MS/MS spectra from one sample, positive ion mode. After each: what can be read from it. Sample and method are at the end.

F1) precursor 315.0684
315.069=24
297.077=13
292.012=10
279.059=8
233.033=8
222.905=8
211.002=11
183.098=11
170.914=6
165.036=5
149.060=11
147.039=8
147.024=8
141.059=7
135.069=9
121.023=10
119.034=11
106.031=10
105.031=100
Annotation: Ion formula probably C13H15O9+. Another ion of the same compound would help confirm this. Much of the strong signal is not assigned to this ion. RT 58 s.

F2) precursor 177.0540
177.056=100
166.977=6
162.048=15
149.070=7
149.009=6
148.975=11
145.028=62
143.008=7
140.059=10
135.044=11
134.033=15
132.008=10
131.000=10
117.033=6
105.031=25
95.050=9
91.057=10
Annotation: Ion C10H9O3+, likely [M+H]+ of C10H8O3; structure open. RT 56 s.

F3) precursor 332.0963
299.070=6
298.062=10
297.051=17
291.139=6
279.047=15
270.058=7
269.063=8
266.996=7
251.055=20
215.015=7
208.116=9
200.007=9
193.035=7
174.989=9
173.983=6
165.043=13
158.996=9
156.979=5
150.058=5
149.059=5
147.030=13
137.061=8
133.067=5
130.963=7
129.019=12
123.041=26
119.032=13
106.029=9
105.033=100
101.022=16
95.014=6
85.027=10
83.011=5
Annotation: Ion C13H18NO9+, likely [M+NH4]+ of C13H14O9; structure open. A better scan would help confirm this. Confidence 0.92. RT 70 s.
Peaks:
  83.011 C4H3O2+
  85.027 C4H5O2+
  95.014 C5H3O2+
  101.022 C4H5O3+
  105.033 C7H5O+
  129.019 C5H5O4+
  137.061 C8H9O2+
  149.059 C9H9O2+
  193.035 C6H9O7+
  251.055 C12H11O6+ loss of CH7NO3
  269.063 C12H13O7+ loss of CH5NO2
  270.058 C11H12NO7+ loss of C2H6O2
  279.047 C13H11O7+ loss of 2 H2O + NH3
Possible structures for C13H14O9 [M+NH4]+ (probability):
  2-benzoyloxy-3,4,5-trihydroxyhexanedioic acid, O=C(OC(C(=O)O)C(O)C(O)C(O)C(=O)O)c1ccccc1 (0.45)
  O=C(OC(C(O)C(=O)O)C(O)C(O)C(=O)O)c1ccccc1 (in silico) (0.04)
  not listed (0.51)

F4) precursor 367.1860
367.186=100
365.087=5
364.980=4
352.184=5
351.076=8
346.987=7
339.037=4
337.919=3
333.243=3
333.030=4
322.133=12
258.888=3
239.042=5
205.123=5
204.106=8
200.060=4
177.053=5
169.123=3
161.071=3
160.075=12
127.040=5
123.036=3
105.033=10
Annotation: The ion is C18H27N2O6+. A better scan would help confirm this. RT 41 s.

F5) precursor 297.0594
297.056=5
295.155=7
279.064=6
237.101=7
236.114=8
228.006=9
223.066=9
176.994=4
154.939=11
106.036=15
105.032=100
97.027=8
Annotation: Ion C13H13O8+, likely [M+H]+ of C13H12O8; structure open. A better scan would help confirm this. Confidence 0.72. RT 59 s.
Peaks:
  97.027 C5H5O2+
  105.032 C7H5O+
Possible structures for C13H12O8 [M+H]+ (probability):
  2-(2-benzoyloxy-2-oxoethyl)-2-hydroxybutanedioic acid, O=C(O)CC(O)(CC(=O)OC(=O)c1ccccc1)C(=O)O (0.08)
  2-benzoyloxypropane-1,2,3-tricarboxylic acid, O=C(O)CC(CC(=O)O)(OC(=O)c1ccccc1)C(=O)O (0.05)
  not listed (0.87)

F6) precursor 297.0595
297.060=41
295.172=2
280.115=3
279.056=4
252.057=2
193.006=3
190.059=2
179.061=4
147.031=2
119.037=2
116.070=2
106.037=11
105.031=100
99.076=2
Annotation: Ion formula probably C13H13O8+. A better scan would help confirm this. Much of the strong signal is not assigned to this ion. RT 72 s.

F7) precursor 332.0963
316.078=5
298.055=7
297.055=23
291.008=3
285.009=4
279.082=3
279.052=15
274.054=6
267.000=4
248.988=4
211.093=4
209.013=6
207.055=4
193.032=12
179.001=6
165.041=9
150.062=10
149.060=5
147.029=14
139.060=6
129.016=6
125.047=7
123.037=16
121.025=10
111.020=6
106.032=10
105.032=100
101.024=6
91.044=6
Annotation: Ion C13H18NO9+, likely [M+NH4]+ of C13H14O9; structure open. A better scan would help confirm this. Confidence 0.93. RT 69 s.
Peaks:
  101.024 C4H5O3+
  105.032 C7H5O+
  129.016 C5H5O4+
  139.060 C4H11O5+
  147.029 C5H7O5+
  149.060 C9H9O2+
  193.032 C6H9O7+
  274.054 C10H12NO8+ loss of C3H6O
Possible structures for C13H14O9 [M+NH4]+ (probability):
  2-benzoyloxy-3,4,5-trihydroxyhexanedioic acid, O=C(OC(C(=O)O)C(O)C(O)C(O)C(=O)O)c1ccccc1 (0.45)
  O=C(OC(C(O)C(=O)O)C(O)C(O)C(=O)O)c1ccccc1 (in silico) (0.04)
  not listed (0.51)

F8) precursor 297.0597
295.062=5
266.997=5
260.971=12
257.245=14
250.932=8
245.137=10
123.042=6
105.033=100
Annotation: Ion C13H13O8+, likely [M+H]+ of C13H12O8; structure open. A better scan would help confirm this. Confidence 0.72. RT 63 s.
Peaks:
  105.033 C7H5O+
Possible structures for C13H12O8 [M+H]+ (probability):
  2-(2-benzoyloxy-2-oxoethyl)-2-hydroxybutanedioic acid, O=C(O)CC(O)(CC(=O)OC(=O)c1ccccc1)C(=O)O (0.08)
  2-benzoyloxypropane-1,2,3-tricarboxylic acid, O=C(O)CC(CC(=O)O)(OC(=O)c1ccccc1)C(=O)O (0.05)
  not listed (0.87)

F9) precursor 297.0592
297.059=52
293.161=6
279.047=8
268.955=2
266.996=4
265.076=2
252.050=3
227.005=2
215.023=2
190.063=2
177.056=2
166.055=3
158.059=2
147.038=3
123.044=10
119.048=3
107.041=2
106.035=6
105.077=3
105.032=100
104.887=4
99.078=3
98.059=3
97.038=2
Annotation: Ion C13H13O8+, likely [M+H]+ of C13H12O8; structure open. A better scan would help confirm this. Confidence 0.72. RT 71 s.
Peaks:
  105.032 C7H5O+
  123.044 C7H7O2+
  279.047 C13H11O7+ loss of H2O
  297.059 C13H13O8+ precursor
Possible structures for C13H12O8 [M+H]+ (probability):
  2-(2-benzoyloxy-2-oxoethyl)-2-hydroxybutanedioic acid, O=C(O)CC(O)(CC(=O)OC(=O)c1ccccc1)C(=O)O (0.08)
  2-benzoyloxypropane-1,2,3-tricarboxylic acid, O=C(O)CC(CC(=O)O)(OC(=O)c1ccccc1)C(=O)O (0.05)
  not listed (0.87)

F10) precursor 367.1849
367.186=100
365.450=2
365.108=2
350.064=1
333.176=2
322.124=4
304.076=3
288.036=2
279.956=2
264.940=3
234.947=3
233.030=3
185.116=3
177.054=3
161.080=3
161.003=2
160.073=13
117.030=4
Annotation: The ion is C18H27N2O6+. A better scan would help confirm this. RT 44 s.

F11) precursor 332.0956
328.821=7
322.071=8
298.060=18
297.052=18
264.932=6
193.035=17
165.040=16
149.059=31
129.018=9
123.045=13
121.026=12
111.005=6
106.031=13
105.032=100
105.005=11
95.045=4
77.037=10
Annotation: Ion C13H18NO9+, likely [M+NH4]+ of C13H14O9; structure open. A better scan would help confirm this. Confidence 0.93. RT 60 s.
Peaks:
  77.037 C6H5+
  105.032 C7H5O+
  129.018 C5H5O4+
  149.059 C9H9O2+
  165.040 C5H9O6+
  193.035 C6H9O7+
Possible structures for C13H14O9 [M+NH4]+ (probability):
  2-benzoyloxy-3,4,5-trihydroxyhexanedioic acid, O=C(OC(C(=O)O)C(O)C(O)C(O)C(=O)O)c1ccccc1 (0.45)
  O=C(OC(C(O)C(=O)O)C(O)C(O)C(=O)O)c1ccccc1 (in silico) (0.04)
  not listed (0.51)

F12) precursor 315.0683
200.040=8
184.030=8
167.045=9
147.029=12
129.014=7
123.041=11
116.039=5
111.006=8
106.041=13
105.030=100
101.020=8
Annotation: Ion formula probably C13H15O9+. Another ion of the same compound would help confirm this. Much of the strong signal is not assigned to this ion. RT 57 s.

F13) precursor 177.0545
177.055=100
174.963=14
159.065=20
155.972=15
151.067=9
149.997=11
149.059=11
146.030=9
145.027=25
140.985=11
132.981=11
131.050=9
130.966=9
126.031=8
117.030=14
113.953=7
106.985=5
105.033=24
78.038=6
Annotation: Ion C10H9O3+, likely [M+H]+ of C10H8O3; structure open. RT 61 s.

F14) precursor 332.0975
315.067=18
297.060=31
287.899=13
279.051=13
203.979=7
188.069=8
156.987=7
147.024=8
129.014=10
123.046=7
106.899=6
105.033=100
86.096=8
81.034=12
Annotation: Ion C13H18NO9+, likely [M+NH4]+ of C13H14O9; structure open. A better scan would help confirm this. Confidence 0.93. RT 59 s.
Peaks:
  81.034 C5H5O+
  105.033 C7H5O+
  188.069 C11H10NO2+
  279.051 C13H11O7+ loss of 2 H2O + NH3
  297.060 C13H13O8+ loss of H2O + NH3
Possible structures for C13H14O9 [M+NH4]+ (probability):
  2-benzoyloxy-3,4,5-trihydroxyhexanedioic acid, O=C(OC(C(=O)O)C(O)C(O)C(O)C(=O)O)c1ccccc1 (0.45)
  O=C(OC(C(O)C(=O)O)C(O)C(O)C(=O)O)c1ccccc1 (in silico) (0.04)
  not listed (0.51)

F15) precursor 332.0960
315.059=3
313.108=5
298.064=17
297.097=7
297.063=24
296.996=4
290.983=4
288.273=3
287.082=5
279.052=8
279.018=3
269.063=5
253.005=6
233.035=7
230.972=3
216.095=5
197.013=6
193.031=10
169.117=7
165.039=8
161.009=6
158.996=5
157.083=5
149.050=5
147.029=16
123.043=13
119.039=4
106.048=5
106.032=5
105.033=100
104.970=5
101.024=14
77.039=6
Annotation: Ion C13H18NO9+, likely [M+NH4]+ of C13H14O9; structure open. A better scan would help confirm this. Confidence 0.92. RT 71 s.
Peaks:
  77.039 C6H5+
  101.024 C4H5O3+
  105.033 C7H5O+
  123.043 C7H7O2+
  147.029 C5H7O5+
  161.009 C5H5O6+
  165.039 C5H9O6+
  269.063 C12H13O7+ loss of CH5NO2
Possible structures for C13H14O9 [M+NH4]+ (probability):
  2-benzoyloxy-3,4,5-trihydroxyhexanedioic acid, O=C(OC(C(=O)O)C(O)C(O)C(O)C(=O)O)c1ccccc1 (0.45)
  O=C(OC(C(O)C(=O)O)C(O)C(O)C(=O)O)c1ccccc1 (in silico) (0.04)
  not listed (0.51)

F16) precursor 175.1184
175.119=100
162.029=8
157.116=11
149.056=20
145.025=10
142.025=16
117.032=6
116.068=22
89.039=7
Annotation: The ion is C6H15N4O2+. A better scan would help confirm this. RT 39 s.

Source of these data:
Source: Citrus sinensis
Acquired on: maXis 4G
Study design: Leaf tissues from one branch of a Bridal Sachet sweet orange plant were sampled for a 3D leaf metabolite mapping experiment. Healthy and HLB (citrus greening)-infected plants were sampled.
Material: leaf
Extract: ethanol (100%)
Project: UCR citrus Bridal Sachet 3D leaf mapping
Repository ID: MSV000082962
